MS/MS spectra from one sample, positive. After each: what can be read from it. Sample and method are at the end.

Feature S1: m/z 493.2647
above 25% of base peak: m/z 194.116 [C11H16NO2+] 223.143 [C12H19N2O2+] 279.133 [C14H19N2O4+] 348.192 376.186 [C19H26N3O5+]
below 25%: m/z 124.074 [C7H10NO+] 195.121 215.138 [C10H19N2O3+] 224.147 251.139 [C13H19N2O3+] 269.148 [C13H21N2O4+] 280.137 447.260 [C23H35N4O5+] 493.266 [C24H37N4O7+ (precursor)]
Ion C24H37N4O7+, likely [M+H]+ of C24H36N4O7; structure open. RT 3.1 min.

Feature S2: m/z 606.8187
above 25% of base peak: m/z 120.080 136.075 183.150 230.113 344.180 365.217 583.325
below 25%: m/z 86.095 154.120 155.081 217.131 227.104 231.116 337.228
Fragments with one fitting formula: 86.095 C5H12N+. RT 3.4 min.

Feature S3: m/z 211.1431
above 25% of base peak: m/z 86.097 [C5H12N+] 211.142 [C11H19N2O2+ (precursor)]
below 25%: m/z 98.059 [C5H8NO+] 99.067 105.030 114.091 [C6H12NO+] 138.125 141.099 154.068 155.153 [C9H19N2+] 165.072 173.084 183.104 183.149 [C10H19N2O+]
Tentatively Cyclo(proline-leucine), CC(C)CC1NC(=O)C2CCCN2C1=O or a related isomer (C11H18N2O2, [M+H]+). Class: Carboxylic acids and derivatives. RT 3.3 min.
Structure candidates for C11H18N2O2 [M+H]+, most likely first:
- Cyclo(proline-leucine), CC(C)CC1NC(=O)C2CCCN2C1=O, p=0.43
- CCCCC1NC(=O)C2CCCN2C1=O, p=0.04
- something else, p=0.53

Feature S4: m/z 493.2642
above 25% of base peak: m/z 194.117 [C11H16NO2+] 223.143 [C12H19N2O2+] 279.135 [C14H19N2O4+] 348.193
below 25%: m/z 154.122 [C9H16NO+] 195.123 215.140 [C10H19N2O3+] 229.152 [C11H21N2O3+] 251.136 269.148 [C13H21N2O4+] 280.135 376.185 [C19H26N3O5+] 447.263 [C23H35N4O5+] 493.264 [C24H37N4O7+ (precursor)]
Ion C24H37N4O7+, likely [M+H]+ of C24H36N4O7; structure open. RT 3.1 min.

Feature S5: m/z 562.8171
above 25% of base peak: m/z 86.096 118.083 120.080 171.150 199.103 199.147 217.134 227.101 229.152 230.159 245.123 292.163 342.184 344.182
Fragments with one fitting formula: 86.096 C5H12N+. RT 3.3 min.

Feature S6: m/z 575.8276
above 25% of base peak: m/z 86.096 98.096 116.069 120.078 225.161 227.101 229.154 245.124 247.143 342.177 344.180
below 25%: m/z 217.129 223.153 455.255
Fragments with one fitting formula: 116.069 C5H10NO2+, 98.096 C6H12N+, 86.096 C5H12N+. RT 3.1 min.

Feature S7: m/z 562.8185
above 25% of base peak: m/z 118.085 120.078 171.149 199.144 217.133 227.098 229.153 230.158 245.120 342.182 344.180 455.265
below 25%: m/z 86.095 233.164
Fragments with one fitting formula: 118.085 C5H12NO2+, 86.095 C5H12N+. RT 3.4 min.

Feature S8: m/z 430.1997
above 25% of base peak: m/z 174.058 [C7H12NO2S+] 229.154 [C11H21N2O3+]
below 25%: m/z 86.094 104.054 180.104 202.053 [C8H12NO3S+] 230.158 271.111 [C12H19N2O3S+] 298.176 299.105 [C13H19N2O4S+] 299.173 300.112 382.193 430.198 [C19H32N3O6S+ (precursor)]
Ion C19H32N3O6S+, likely [M+H]+ of C19H31N3O6S; structure open. Class: Carboxylic acids and derivatives. RT 2.9 min.

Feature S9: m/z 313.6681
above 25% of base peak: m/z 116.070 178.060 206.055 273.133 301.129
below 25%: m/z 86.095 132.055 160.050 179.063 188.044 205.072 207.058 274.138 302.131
Fragments with one fitting formula: 86.095 C5H12N+. RT 3.1 min.

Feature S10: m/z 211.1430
above 25% of base peak: m/z 211.144 [C11H19N2O2+ (precursor)]
below 25%: m/z 86.096 [C5H12N+] 98.059 [C5H8NO+] 99.082 [C6H11O+] 114.095 137.074 154.076 155.152 168.014 183.151 188.078 197.101 201.082 202.081
Tentative composition C11H19N2O2+. Class: Carboxylic acids and derivatives. RT 3.3 min.
Structure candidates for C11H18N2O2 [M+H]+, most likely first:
- Cyclo(proline-leucine), CC(C)CC1NC(=O)C2CCCN2C1=O, p=0.06
- CCCCC1NC(=O)C2CCCN2C1=O, p=0.05
- something else, p=0.89

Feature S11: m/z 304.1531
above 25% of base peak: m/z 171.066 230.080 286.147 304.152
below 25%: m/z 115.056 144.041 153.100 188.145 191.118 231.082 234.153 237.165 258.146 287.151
Tentative composition C17H22NO4+. RT 3.4 min.

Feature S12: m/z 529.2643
above 25% of base peak: m/z 130.064 [C9H8N+] 227.117 [C14H15N2O+] 255.112 [C15H15N2O2+] 283.106 [C16H15N2O3+]
below 25%: m/z 131.069 158.058 228.120 229.153 [C11H21N2O3+] 256.114 284.110 380.159 [C21H22N3O4+] 381.168 502.302
Tentative composition C27H37N4O7+. This ion alone may not settle the call. RT 3.0 min.

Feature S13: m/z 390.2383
above 25% of base peak: m/z 132.079 [C9H10N+] 188.143 [C13H18N+] 273.158 [C16H21N2O2+] 277.155 [C15H21N2O3+] 390.239 [C21H32N3O4+ (precursor)]
below 25%: m/z 120.080 [C8H10N+] 130.066 [C9H8N+] 133.081 159.104 189.147 231.150 [C14H19N2O+] 245.168 274.166 278.156
Tentative composition C21H32N3O4+. RT 3.1 min.

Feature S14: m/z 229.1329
above 25% of base peak: m/z 108.043 [C6H6NO+] 148.074 [C9H10NO+] 229.135 [C14H17N2O+ (precursor)]
below 25%: m/z 94.028 [C5H4NO+] 109.047 120.044 [C7H6NO+] 143.085 [C11H11+] 149.079 153.105 164.992 178.068 181.095 211.115 224.111
Tentative composition C14H17N2O+. A better scan would help confirm this. RT 3.1 min.

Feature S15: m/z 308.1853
above 25% of base peak: m/z 136.075 [C8H10NO+ tyrosine immonium] 165.052 182.080 [C9H12NO3+]
below 25%: m/z 91.054 [C7H7+ benzyl/tropylium] 118.065 [C8H8N+] 119.049 [C8H7O+] 123.044 [C7H7O2+] 127.105 137.073 147.040 165.138 183.083 192.140 306.212
Likely Tyr-C8:0, CCCCCCCC(=O)NC(Cc1ccc(O)cc1)C(=O)O (C17H25NO4, [M+H]+). Class: Carboxylic acids and derivatives. RT 3.3 min.
Structure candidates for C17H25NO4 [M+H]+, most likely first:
- Tyr-C8:0, CCCCCCCC(=O)NC(Cc1ccc(O)cc1)C(=O)O, p=0.72
- something else, p=0.28

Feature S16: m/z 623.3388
above 25% of base peak: m/z 229.154 [C11H21N2O3+]
below 25%: m/z 86.096 [C5H12N+] 156.102 167.081 [C8H11N2O2+] 212.102 [C9H14N3O3+] 230.158 281.148 309.143 395.192 [C18H27N4O6+] 440.249 447.222 492.246 606.311 [C29H44N5O9+] 607.314
Ion C29H47N6O9+, likely [M+H]+ of C29H46N6O9; structure open. RT 2.9 min.

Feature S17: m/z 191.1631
above 25% of base peak: m/z 117.091 [C6H13O2+]
below 25%: m/z 99.077 105.054 [C4H9O3+] 105.069 114.878 115.112 [C7H15O+] 118.058 130.066 146.099 149.990 172.039 173.092 174.114 191.165 [C10H23O3+ (precursor)]
Ion C10H23O3+, likely [M+H]+ of C10H22O3; structure open. Class: Organooxygen compounds. A better scan would help confirm this. RT 3.1 min.
Structure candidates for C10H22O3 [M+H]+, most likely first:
- 1-(1-butoxypropan-2-yloxy)propan-2-ol, CCCCOCC(C)OCC(C)O, p=0.20
- something else, p=0.80

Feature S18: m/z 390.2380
above 25% of base peak: m/z 132.080 [C9H10N+] 188.143 [C13H18N+] 273.159 [C16H21N2O2+] 277.154 [C15H21N2O3+] 390.237 [C21H32N3O4+ (precursor)]
below 25%: m/z 86.096 [C5H12N+] 105.069 [C8H9+] 120.081 [C8H10N+] 130.064 [C9H8N+] 189.146 231.149 [C14H19N2O+] 245.163 [C15H21N2O+] 274.160 278.159
Tentative composition C21H32N3O4+. RT 3.1 min.

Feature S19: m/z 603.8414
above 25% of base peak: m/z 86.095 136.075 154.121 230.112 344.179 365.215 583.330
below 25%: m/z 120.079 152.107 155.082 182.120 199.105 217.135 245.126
Fragments with one fitting formula: 86.095 C5H12N+. RT 3.4 min.

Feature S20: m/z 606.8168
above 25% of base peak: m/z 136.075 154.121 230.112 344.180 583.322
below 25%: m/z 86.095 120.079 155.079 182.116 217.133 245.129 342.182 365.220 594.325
Fragments with one fitting formula: 86.095 C5H12N+. RT 3.4 min.

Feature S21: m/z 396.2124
above 25% of base peak: m/z 154.123 [C9H16NO+] 194.116 [C11H16NO2+] 223.143 [C12H19N2O2+] 279.134 [C14H19N2O4+]
below 25%: m/z 126.053 140.071 [C7H10NO2+] 182.116 [C10H16NO2+] 224.146 251.140 [C13H19N2O3+] 269.147 [C13H21N2O4+] 280.135 350.205 [C18H28N3O4+] 378.199 [C19H28N3O5+] 396.209 [C19H30N3O6+ (precursor)]
Ion C19H30N3O6+, likely [M+H]+ of C19H29N3O6; structure open. Class: Carboxylic acids and derivatives. RT 3.0 min.

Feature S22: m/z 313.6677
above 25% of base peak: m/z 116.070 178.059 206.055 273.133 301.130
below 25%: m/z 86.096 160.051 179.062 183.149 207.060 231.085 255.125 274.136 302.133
Fragments with one fitting formula: 86.096 C5H12N+. RT 3.2 min.

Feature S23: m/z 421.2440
above 25% of base peak: m/z 151.122 [C9H15N2+] 207.112 [C11H15N2O2+] 215.139 [C10H19N2O3+]
below 25%: m/z 152.124 179.117 [C10H15N2O+] 208.114 216.141
Ion C21H33N4O5+, likely [M+H]+ of C21H32N4O5; structure open. Class: Carboxylic acids and derivatives. RT 2.9 min.

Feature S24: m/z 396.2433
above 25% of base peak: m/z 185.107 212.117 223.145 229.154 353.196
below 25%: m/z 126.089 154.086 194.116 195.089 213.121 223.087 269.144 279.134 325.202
No confident match or formula. RT 3.1 min.

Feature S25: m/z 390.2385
above 25% of base peak: m/z 132.079 [C9H10N+] 188.143 [C13H18N+] 273.158 [C16H21N2O2+] 277.153 [C15H21N2O3+] 390.238 [C21H32N3O4+ (precursor)]
below 25%: m/z 120.081 [C8H10N+] 130.065 [C9H8N+] 133.082 144.085 189.147 231.149 [C14H19N2O+] 245.165 [C15H21N2O+] 274.164 278.158
Tentative composition C21H32N3O4+. RT 3.0 min.

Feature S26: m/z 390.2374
above 25% of base peak: m/z 132.081 [C9H10N+] 188.143 [C13H18N+] 273.158 [C16H21N2O2+] 277.153 [C15H21N2O3+] 390.240 [C21H32N3O4+ (precursor)]
below 25%: m/z 86.097 [C5H12N+] 91.054 [C7H7+] 117.068 [C9H9+] 118.062 120.079 [C8H10N+] 189.149 231.145 245.163 [C15H21N2O+] 278.161
Tentative composition C21H32N3O4+. RT 3.0 min.

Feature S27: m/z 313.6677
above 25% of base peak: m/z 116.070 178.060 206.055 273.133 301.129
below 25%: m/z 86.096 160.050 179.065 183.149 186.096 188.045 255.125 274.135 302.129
Fragments with one fitting formula: 86.096 C5H12N+. RT 3.2 min.

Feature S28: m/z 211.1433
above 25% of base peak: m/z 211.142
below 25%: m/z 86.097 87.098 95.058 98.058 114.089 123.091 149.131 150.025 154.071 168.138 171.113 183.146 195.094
The ion is C11H19N2O2+. A better scan would help confirm this. RT 3.3 min.

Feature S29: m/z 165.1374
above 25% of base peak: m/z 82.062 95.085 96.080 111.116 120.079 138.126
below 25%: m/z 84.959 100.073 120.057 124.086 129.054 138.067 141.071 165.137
Tentative composition C10H17N2+. A better scan would help confirm this. Much of the strong signal is not assigned to this ion. RT 3.3 min.

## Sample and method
Organism listed for the study: Escherichia coli
Instrument: maXis 4G
This injection: material: culture supernatant; medium: tryptic soy broth; extract: solid-phase extraction, methanol eluate
Data set: AMG Bloom Attack
Repository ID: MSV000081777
